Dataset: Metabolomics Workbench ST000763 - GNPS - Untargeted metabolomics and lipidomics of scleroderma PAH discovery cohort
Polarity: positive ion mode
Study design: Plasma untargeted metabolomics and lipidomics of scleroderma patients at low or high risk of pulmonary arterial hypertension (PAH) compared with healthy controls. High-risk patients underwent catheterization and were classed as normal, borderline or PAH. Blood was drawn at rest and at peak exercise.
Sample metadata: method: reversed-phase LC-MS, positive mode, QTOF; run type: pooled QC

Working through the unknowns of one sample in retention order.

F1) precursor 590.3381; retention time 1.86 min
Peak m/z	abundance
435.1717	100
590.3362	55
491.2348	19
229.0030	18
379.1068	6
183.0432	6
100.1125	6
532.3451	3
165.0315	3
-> Low-mass fragments fit 100.1125 C6H14N+. Tentative formulas, best first: C29H54NO7P2+ (score 0.10, explains 96%). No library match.

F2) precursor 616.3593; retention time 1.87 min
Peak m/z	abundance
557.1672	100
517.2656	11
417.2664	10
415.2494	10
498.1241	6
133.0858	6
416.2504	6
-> The ion is C29H56NNaO9P+. This ion alone may not settle the call.

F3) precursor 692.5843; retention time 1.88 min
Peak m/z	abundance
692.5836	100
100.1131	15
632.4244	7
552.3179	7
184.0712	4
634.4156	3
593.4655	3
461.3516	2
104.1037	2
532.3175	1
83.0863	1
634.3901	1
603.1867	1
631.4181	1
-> Low-mass fragments fit 100.1131 C6H14N+, 83.0863 C6H11+. Formula: undetermined. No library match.

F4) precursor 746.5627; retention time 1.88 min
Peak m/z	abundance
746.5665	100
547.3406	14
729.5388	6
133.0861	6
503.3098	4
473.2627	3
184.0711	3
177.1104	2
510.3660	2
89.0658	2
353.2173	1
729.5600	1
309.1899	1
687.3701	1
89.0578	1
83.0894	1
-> Losses from the precursor: NH3 to 729.5388. Tentative composition C37H80NO13+. This scan alone may not settle the call.

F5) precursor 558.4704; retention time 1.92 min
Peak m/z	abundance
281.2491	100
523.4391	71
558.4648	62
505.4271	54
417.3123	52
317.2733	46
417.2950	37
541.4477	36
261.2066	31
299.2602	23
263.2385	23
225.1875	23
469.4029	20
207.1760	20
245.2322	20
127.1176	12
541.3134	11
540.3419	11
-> Losses from the precursor: NH3 to 541.4477. Tentative formulas, best first: C32H64NO6+ (score 0.80, explains 66%). If right, neutral C32H60O6, [M+NH4]+. Assuming C32H64NO6+: fragments: 523.4391 C32H59O5+, 281.2491 C18H33O2+. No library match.

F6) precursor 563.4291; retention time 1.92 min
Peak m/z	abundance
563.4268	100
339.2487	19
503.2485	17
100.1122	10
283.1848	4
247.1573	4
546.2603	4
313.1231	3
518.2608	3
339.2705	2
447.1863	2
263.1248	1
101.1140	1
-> Tentative composition C32H60NaO6+. This ion alone may not settle the call.

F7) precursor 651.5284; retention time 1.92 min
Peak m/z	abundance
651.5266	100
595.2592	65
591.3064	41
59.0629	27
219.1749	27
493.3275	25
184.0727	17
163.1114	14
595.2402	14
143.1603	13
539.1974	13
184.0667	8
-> The ion is C38H71N2O6+. This ion alone may not settle the call.

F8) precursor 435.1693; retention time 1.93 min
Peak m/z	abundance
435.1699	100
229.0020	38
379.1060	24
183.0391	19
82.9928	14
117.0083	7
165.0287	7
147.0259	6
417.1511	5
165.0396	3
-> Ion C19H33O7P2+, likely [M+H]+ of C19H32O7P2; structure open. This scan alone may not settle the call.
Structure candidates for C19H32O7P2 [M+H]+, most likely first: 13% CC(C)(C)c1ccc(OP2OCC(CO)(COP(O)O)CO2)c(C(C)(C)C)c1 (in silico); 87% something else

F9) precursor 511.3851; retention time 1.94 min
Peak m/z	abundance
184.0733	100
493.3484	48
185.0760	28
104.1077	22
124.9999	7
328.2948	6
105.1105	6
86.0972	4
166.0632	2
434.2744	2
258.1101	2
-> Peaks explained: 184.0733 C5H15NO4P+, 104.1077 C5H14NO+. Ion C25H56N2O6P+, likely [M+NH4]+ of C25H52NO6P; structure open. Likely class: Glycerophospholipids.

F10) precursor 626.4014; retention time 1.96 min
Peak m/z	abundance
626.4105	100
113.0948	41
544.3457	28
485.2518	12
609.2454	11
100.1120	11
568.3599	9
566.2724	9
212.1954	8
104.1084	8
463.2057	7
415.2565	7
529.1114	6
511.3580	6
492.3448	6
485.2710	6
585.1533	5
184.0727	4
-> Low-mass fragments fit 104.1084 C5H14NO+, 100.1120 C6H14N+. Often a marker: 104.1084 (choline); isomers are possible. Formula: undetermined. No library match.

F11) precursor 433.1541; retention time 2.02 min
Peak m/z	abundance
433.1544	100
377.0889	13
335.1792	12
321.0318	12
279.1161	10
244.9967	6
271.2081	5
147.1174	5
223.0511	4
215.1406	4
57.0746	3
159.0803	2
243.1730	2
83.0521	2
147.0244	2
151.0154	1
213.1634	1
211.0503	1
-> Losses from the precursor: H3PO4 to 335.1792. Low-mass fragments fit 147.1174 C11H15+. Formula: undetermined. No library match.

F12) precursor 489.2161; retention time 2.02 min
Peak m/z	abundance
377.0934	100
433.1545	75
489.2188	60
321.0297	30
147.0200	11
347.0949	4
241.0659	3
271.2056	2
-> Losses from the precursor: C4H8 to 433.1545. Tentative composition C23H39O7P2+. This ion alone may not settle the call.

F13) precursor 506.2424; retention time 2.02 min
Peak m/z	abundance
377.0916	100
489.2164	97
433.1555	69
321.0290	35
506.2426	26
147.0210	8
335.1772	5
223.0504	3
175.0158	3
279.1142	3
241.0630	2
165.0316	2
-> Losses from the precursor: NH3 to 489.2164. Peaks explained: 489.2164 C23H39O7P2+, 433.1555 C19H31O7P2+, 377.0916 C15H23O7P2+. Ion C23H42NO7P2+, likely [M+NH4]+ of C23H38O7P2; structure open.
Structure candidates for C23H38O7P2 [M+NH4]+, most likely first: 18% CC(C)(C)c1cc(C(C)(C)C)c(OP2OCC3(CO2)COP(=O)(O)OC3)c(C(C)(C)C)c1 (in silico); 82% something else

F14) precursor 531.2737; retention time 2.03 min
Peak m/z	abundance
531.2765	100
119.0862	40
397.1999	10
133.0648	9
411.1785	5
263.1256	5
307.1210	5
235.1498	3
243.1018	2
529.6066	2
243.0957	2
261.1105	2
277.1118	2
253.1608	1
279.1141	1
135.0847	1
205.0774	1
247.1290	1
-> Tentative composition C33H39O6+. This ion alone may not settle the call.

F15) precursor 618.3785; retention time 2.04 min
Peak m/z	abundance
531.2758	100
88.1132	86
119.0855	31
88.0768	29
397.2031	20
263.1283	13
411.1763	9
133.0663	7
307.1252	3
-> Low-mass fragments fit 119.0855 C9H11+, 88.1132 C5H14N+, 88.0768 C4H10NO+. Tentative formulas, best first: C38H52NO6+ (score 0.40, explains 89%). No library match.

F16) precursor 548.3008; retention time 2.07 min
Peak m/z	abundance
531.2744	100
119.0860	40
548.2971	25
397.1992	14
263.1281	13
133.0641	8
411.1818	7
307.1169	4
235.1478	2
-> Losses from the precursor: NH3 to 531.2744. Fragments: 531.2744 C33H39O6+, 411.1818 C24H27O6+, 307.1169 C16H19O6+, 263.1281 C15H19O4+, 119.0860 C9H11+. Ion C33H42NO6+, likely [M+NH4]+ of C33H38O6; structure open.

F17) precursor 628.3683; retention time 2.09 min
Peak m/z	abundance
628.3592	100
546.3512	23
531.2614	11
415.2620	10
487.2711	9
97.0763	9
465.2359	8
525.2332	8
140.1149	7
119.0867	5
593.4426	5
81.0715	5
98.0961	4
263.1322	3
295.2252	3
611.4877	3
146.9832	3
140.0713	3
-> Low-mass fragments fit 119.0867 C9H11+, 98.0961 C6H12N+, 97.0763 C5H9N2+. Formula: undetermined. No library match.

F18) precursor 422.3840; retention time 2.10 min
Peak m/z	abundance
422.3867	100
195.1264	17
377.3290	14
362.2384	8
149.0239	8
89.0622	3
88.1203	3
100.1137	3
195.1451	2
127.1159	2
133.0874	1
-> Losses from the precursor: C2H7N to 377.3290. Tentative composition C23H52NO5+.

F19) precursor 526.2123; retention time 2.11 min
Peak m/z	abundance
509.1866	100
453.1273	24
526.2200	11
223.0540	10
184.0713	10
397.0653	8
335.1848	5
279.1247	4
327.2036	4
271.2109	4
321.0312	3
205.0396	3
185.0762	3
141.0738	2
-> Losses from the precursor: NH3 to 509.1866. Formula: undetermined. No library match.

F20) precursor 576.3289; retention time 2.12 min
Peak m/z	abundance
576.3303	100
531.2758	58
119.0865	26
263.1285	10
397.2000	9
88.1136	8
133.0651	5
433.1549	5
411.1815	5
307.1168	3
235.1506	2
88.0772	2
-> Losses from the precursor: C2H7N to 531.2758. Low-mass fragments fit 119.0865 C9H11+, 88.1136 C5H14N+. Formula: undetermined. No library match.

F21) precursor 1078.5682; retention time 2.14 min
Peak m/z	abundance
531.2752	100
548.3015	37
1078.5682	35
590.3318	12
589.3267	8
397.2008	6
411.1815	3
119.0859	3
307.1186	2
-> Tentative composition C66H80NO12+. This ion alone may not settle the call. Some main peaks are unassigned, so the spectrum may be mixed.

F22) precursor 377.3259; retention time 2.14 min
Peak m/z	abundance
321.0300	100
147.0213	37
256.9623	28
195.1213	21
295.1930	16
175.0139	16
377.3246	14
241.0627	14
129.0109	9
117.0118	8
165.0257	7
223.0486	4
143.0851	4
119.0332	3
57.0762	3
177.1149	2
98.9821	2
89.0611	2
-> Tentative composition C21H45O5+. This scan alone may not settle the call.

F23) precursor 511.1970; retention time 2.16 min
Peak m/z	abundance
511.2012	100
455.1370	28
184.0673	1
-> Losses from the precursor: C4H8 to 455.1370. Ion C23H38NaO7P2+, likely [M+Na]+ of C23H38O7P2; structure open. This ion alone may not settle the call.

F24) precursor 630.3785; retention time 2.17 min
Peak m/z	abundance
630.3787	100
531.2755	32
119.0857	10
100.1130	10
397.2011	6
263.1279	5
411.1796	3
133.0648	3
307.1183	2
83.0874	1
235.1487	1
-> Low-mass fragments fit 119.0857 C9H11+, 100.1130 C6H14N+. Tentative formulas, best first: C39H52NO6+ (score 0.19, explains 93%); C32H57NO9P+ (score 0.09, explains 93%). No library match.

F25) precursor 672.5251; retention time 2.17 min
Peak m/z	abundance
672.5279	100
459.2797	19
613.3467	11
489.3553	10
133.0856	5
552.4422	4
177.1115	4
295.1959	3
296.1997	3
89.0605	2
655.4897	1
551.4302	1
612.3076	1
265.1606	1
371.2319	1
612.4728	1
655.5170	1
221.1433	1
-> Fragments: 612.4728 C31H66NO10+, 459.2797 C20H43O11+, 265.1606 C19H21O+, 133.0856 C6H13O3+, 89.0605 C4H9O2+. Ion C34H74NO11+, likely [M+NH4]+ of C34H70O11; structure open. Likely class: Organooxygen compounds.
Structure candidates for C34H70O11 [M+NH4]+, most likely first: 35% CCCCCCCCCCCCCCOCCOCCOCCOCCOCCOCCOCCOCCOCCOCCO; 5% CCCCCCCCCCCCC(C)OCCOCCOCCOCCOCCOCCOCCOCCOCCOCCO (in silico); 60% something else
